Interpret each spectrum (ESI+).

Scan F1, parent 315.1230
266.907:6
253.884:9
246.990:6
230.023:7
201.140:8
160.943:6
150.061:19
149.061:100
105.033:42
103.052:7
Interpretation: Likely Diethylene glycol dibenzoate, O=C(OCCOCCOC(=O)c1ccccc1)c1ccccc1 (C18H18O5, [M+H]+). A better scan would help confirm this. Estimated probability 0.75. RT 14.8 min.
Fragment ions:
149.061: C9H9O2+
105.033: C7H5O+ benzoyl
Possible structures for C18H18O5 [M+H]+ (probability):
Diethylene glycol dibenzoate, O=C(OCCOCCOC(=O)c1ccccc1)c1ccccc1 0.75
other 0.25

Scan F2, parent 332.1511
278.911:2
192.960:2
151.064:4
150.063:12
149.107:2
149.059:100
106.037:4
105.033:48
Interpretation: Likely Diethylene glycol dibenzoate, O=C(OCCOCCOC(=O)c1ccccc1)c1ccccc1 or a close isomer (C18H18O5, [M+NH4]+). Class: Benzene and substituted derivatives. Estimated probability 0.87. RT 17.4 min.
Fragment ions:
149.059: C9H9O2+
105.033: C7H5O+
Possible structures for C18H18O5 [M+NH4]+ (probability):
Diethylene glycol dibenzoate, O=C(OCCOCCOC(=O)c1ccccc1)c1ccccc1 0.48
other 0.52

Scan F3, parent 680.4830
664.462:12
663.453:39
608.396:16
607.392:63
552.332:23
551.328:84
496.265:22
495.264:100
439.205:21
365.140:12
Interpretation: Likely Tris(2,4-di-tert-butylphenyl)phosphate, CC(C)(C)c1ccc(OP(=O)(Oc2ccc(C(C)(C)C)cc2C(C)(C)C)Oc2ccc(C(C)(C)C)cc2C(C)(C)C)c(C(C)(C)C)c1 (C42H63O4P, [M+NH4]+). Class: Organic phosphoric acids and derivatives. Estimated probability 0.79. RT 13.5 min.
Fragment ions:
663.453: C42H64O4P+ (loss of NH3)
607.392: C38H56O4P+ (loss of C4H11N)
551.328: C34H48O4P+
495.264: C30H40O4P+
439.205: C26H32O4P+
Possible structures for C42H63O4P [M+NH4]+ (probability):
Tris(2,4-di-tert-butylphenyl)phosphate, CC(C)(C)c1ccc(OP(=O)(Oc2ccc(C(C)(C)C)cc2C(C)(C)C)Oc2ccc(C(C)(C)C)cc2C(C)(C)C)c(C(C)(C)C)c1 0.79
other 0.21

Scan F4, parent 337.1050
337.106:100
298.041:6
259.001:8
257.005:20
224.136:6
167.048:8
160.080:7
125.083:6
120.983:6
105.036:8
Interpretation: The ion is C18H18NaO5+. Another ion of the same compound would help confirm this. RT 18.2 min.

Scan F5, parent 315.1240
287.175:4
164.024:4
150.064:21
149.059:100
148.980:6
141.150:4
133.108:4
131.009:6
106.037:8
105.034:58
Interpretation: Likely Diethylene glycol dibenzoate, O=C(OCCOCCOC(=O)c1ccccc1)c1ccccc1 or a close isomer (C18H18O5, [M+H]+). Estimated probability 0.88. RT 17.9 min.
Fragment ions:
149.059: C9H9O2+
105.034: C7H5O+
Possible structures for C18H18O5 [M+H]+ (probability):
Diethylene glycol dibenzoate, O=C(OCCOCCOC(=O)c1ccccc1)c1ccccc1 0.44
other 0.56

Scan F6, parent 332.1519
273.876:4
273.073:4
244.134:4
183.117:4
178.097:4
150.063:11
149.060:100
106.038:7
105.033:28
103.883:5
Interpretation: Likely Diethylene glycol dibenzoate, O=C(OCCOCCOC(=O)c1ccccc1)c1ccccc1 or a close isomer (C18H18O5, [M+NH4]+). Class: Benzene and substituted derivatives. Estimated probability 0.85. RT 18.7 min.
Fragment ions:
273.073: C15H13O5+ (loss of C3H9N)
244.134: C15H18NO2+ (loss of C3H4O3)
183.117: C14H15+
149.060: C9H9O2+
105.033: C7H5O+
Possible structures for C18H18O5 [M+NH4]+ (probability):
Diethylene glycol dibenzoate, O=C(OCCOCCOC(=O)c1ccccc1)c1ccccc1 0.47
other 0.53

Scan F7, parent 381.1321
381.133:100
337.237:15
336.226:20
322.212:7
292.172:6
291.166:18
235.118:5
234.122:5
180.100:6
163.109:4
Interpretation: Not annotated. RT 19.2 min.

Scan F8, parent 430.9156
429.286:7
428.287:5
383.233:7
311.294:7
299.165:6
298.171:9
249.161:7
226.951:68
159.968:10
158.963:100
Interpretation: Reads as inorganic or metal-containing ion. A better scan would help confirm this. Estimated probability 0.75. RT 14.2 min.

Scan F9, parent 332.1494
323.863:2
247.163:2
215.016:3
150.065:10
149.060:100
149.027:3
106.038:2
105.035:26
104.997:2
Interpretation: Likely Diethylene glycol dibenzoate, O=C(OCCOCCOC(=O)c1ccccc1)c1ccccc1 or a close isomer (C18H18O5, [M+NH4]+). Class: Benzene and substituted derivatives. Estimated probability 0.87. RT 15.9 min.
Fragment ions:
149.060: C9H9O2+
105.035: C7H5O+
Possible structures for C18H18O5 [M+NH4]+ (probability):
Diethylene glycol dibenzoate, O=C(OCCOCCOC(=O)c1ccccc1)c1ccccc1 0.47
other 0.53

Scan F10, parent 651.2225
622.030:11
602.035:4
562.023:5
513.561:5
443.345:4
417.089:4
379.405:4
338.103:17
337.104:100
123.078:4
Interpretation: Likely Diethylene glycol dibenzoate, O=C(OCCOCCOC(=O)c1ccccc1)c1ccccc1 (C18H18O5, [2M+Na]+). Another ion of the same compound would help confirm this. Estimated probability 0.79. RT 15.2 min.

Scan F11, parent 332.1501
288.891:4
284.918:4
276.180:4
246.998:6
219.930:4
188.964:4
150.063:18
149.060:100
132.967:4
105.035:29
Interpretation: Ion formula probably C18H22NO5+. Another ion of the same compound would help confirm this. Estimated probability 0.77. RT 15.3 min.
Fragment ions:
149.060: C9H9O2+
105.035: C7H5O+

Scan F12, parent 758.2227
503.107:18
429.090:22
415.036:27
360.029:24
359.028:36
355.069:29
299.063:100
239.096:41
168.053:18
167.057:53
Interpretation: Reads as siloxane background ion. Estimated probability 0.95. RT 13.1 min.

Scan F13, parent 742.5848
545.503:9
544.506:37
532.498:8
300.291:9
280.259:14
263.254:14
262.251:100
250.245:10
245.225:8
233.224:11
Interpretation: Ion C42H80NO9+, likely [M+H]+ of C42H79NO9; structure open. Class: Sphingolipids. Estimated probability 0.88. RT 14.3 min.
Fragment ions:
544.506: C36H66NO2+
532.498: C31H66NO5+
300.291: C18H38NO2+
262.251: C18H32N+
245.225: C18H29+
233.224: C17H29+

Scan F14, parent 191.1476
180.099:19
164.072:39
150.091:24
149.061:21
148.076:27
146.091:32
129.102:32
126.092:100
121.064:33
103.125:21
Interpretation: Losses from the precursor: C2H7N to 146.091. Small ions: 146.091 C5H12N3O2+. RT 14.3 min.

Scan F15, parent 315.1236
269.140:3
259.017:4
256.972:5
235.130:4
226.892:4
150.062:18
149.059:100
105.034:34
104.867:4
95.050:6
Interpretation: Likely Diethylene glycol dibenzoate, O=C(OCCOCCOC(=O)c1ccccc1)c1ccccc1 or a close isomer (C18H18O5, [M+H]+). Estimated probability 0.88. RT 17.4 min.
Fragment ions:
149.059: C9H9O2+
105.034: C7H5O+
95.050: C6H7O+
Possible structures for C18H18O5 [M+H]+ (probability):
Diethylene glycol dibenzoate, O=C(OCCOCCOC(=O)c1ccccc1)c1ccccc1 0.41
other 0.59

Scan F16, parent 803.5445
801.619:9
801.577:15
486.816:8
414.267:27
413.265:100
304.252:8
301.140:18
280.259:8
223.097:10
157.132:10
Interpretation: Ion formula probably C48H76NaO8+. Estimated probability 0.59. RT 13.0 min.
Fragment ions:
223.097: C12H15O4+

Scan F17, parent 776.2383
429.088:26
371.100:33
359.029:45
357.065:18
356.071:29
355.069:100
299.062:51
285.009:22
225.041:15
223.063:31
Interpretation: Reads as siloxane background ion. Estimated probability 0.95. RT 13.4 min.

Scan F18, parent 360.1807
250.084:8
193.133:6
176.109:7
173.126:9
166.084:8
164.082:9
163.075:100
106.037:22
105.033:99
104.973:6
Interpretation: Likely Di(propylene glycol) dibenzoate, CC(COCC(C)OC(=O)c1ccccc1)OC(=O)c1ccccc1 or a close isomer (C20H22O5, [M+NH4]+). Class: Benzene and substituted derivatives. Estimated probability 0.79. RT 18.1 min.
Fragment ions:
176.109: C11H14NO+
163.075: C10H11O2+
105.033: C7H5O+
Possible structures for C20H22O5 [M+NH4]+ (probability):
Di(propylene glycol) dibenzoate, CC(COCC(C)OC(=O)c1ccccc1)OC(=O)c1ccccc1 0.33
2-(2-benzoyloxypropoxy)propyl benzoate, CC(COC(=O)c1ccccc1)OCC(C)OC(=O)c1ccccc1 0.14
2-(1-benzoyloxypropan-2-yloxy)propyl benzoate, CC(COC(=O)c1ccccc1)OC(C)COC(=O)c1ccccc1 0.06
3-(3-benzoyloxypropoxy)propyl benzoate, O=C(OCCCOCCCOC(=O)c1ccccc1)c1ccccc1 0.04
other 0.43

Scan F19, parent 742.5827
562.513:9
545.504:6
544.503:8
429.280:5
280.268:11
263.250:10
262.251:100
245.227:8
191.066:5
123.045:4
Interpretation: Probably HexCer 36:2;O3, C42H79NO9, as [M+H]+. Estimated probability 0.75. RT 13.7 min.
Fragment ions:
545.504: C40H65+
544.503: C36H66NO2+
429.280: C23H41O7+
262.251: C18H32N+
245.227: C18H29+
123.045: C7H7O2+

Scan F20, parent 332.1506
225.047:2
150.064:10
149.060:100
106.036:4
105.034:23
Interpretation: Likely Diethylene glycol dibenzoate, O=C(OCCOCCOC(=O)c1ccccc1)c1ccccc1 or a close isomer (C18H18O5, [M+NH4]+). Class: Benzene and substituted derivatives. Estimated probability 0.88. RT 18.0 min.
Fragment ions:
149.060: C9H9O2+
105.034: C7H5O+
Possible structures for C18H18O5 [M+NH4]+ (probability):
Diethylene glycol dibenzoate, O=C(OCCOCCOC(=O)c1ccccc1)c1ccccc1 0.48
other 0.52

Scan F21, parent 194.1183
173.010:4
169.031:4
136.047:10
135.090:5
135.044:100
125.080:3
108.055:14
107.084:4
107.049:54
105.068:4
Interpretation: The ion is C11H16NO2+. A better scan would help confirm this. Estimated probability 0.98. RT 18.0 min.
Fragment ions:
135.044: C8H7O2+ (loss of C3H9N)
107.084: C8H11+ (loss of C3H5NO2)
107.049: C7H7O+ (loss of C4H9NO)

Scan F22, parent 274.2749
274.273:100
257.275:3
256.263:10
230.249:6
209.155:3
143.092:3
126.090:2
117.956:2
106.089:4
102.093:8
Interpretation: The ion is C16H36NO2+. RT 18.3 min.

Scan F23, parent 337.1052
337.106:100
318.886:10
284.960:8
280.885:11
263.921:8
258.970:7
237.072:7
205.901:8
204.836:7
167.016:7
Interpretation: Ion formula probably C18H18NaO5+. Another ion of the same compound would help confirm this. RT 15.0 min.

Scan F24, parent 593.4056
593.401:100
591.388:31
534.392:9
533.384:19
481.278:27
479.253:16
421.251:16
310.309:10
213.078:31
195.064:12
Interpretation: Ion formula probably C32H58NaO8+. Estimated probability 0.58. RT 13.1 min.
Fragment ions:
593.401: C32H58NaO8+ (precursor)
481.278: C24H42NaO8+
213.078: C10H13O5+
Possible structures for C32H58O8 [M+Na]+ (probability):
tris(2-ethylhexyl) 2-acetyloxypropane-1,2,3-tricarboxylate, CCCCC(CC)COC(=O)CC(CC(=O)OCC(CC)CCCC)(OC(C)=O)C(=O)OCC(CC)CCCC 0.44
other 0.56

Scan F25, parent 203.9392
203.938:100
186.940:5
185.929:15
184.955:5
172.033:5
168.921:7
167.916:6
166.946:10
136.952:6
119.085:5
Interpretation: Reads as inorganic or metal-containing ion. A better scan would help confirm this. Estimated probability 0.77. RT 16.0 min.

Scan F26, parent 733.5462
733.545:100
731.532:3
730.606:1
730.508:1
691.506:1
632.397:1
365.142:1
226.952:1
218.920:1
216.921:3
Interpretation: Ion formula probably C38H78NaO11+. Another ion of the same compound would help confirm this. RT 14.1 min.

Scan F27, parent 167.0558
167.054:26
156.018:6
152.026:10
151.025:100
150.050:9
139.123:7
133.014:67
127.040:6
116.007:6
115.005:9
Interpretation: Ion C5H11O6+, likely [M+H]+ of C5H10O6; structure open. A better scan would help confirm this. Estimated probability 0.75. RT 18.0 min.
Fragment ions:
167.054: C5H11O6+ (precursor)
151.025: C4H7O6+ (loss of CH4)
133.014: C4H5O5+ (loss of CH6O)

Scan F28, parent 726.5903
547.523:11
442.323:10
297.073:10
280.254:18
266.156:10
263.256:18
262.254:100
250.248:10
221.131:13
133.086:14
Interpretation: Probably HexCer 36:2;O2, C42H79NO8, as [M+H]+. Estimated probability 0.83. RT 18.9 min.
Fragment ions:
547.523: C40H67+
266.156: C18H20NO+
262.254: C18H32N+
221.131: C17H17+

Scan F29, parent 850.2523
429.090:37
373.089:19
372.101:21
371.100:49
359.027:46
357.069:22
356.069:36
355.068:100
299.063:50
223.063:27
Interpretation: Reads as siloxane background ion. Estimated probability 0.95. RT 14.0 min.

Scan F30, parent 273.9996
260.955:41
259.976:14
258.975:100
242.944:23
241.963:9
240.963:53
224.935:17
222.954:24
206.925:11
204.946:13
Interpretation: Reads as inorganic or metal-containing ion. Estimated probability 0.80. RT 18.0 min.

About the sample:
Source given for the study: Colostethus panamansis
Instrument: maXis
This injection: medium: R2A broth; extract: ethyl acetate; setting: ventral skin
Data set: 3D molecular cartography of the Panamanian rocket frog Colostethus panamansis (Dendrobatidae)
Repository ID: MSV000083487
